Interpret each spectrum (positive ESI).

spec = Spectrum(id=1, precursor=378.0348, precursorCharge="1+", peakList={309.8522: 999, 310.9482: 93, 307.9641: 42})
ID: Reads as inorganic or metal-containing ion. A better scan would help confirm this. tR 2008 s. CE 35.

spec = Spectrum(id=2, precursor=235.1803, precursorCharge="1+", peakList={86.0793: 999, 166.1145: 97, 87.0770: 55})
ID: Ion formula probably C14H23N2O+. Some main peaks are unassigned, so the spectrum may be mixed. tR 2016 s. CE 35.

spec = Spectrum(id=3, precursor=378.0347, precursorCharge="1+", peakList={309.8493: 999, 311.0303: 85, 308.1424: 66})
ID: Reads as inorganic or metal-containing ion. A better scan would help confirm this. tR 2038 s. CE 35.

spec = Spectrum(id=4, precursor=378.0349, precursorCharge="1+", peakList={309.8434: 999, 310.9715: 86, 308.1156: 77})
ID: Reads as inorganic or metal-containing ion. A better scan would help confirm this. tR 2063 s. CE 35.

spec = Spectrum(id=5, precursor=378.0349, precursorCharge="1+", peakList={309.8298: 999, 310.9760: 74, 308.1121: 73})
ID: Reads as inorganic or metal-containing ion. A better scan would help confirm this. tR 2065 s. CE 35.

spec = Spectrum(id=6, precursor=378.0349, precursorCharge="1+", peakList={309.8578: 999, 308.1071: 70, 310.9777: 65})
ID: Reads as inorganic or metal-containing ion. A better scan would help confirm this. tR 2068 s. CE 35.

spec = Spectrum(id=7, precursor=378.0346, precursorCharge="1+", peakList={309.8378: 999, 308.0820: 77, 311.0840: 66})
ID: Reads as inorganic or metal-containing ion. A better scan would help confirm this. tR 2085 s. CE 35.

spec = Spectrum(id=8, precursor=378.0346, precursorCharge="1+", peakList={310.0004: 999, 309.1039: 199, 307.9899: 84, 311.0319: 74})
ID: Reads as inorganic or metal-containing ion. A better scan would help confirm this. tR 2093 s. CE 35.

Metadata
Listed for the study as a whole: Jatropha curcas, blank sample
Instrument: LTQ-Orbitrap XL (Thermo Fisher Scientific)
Sample metadata: isolate: KDRI2022_SE15_JC0001; dev stage: stage 1 (female flower-buds); organism: Jatropha curcas
Dataset: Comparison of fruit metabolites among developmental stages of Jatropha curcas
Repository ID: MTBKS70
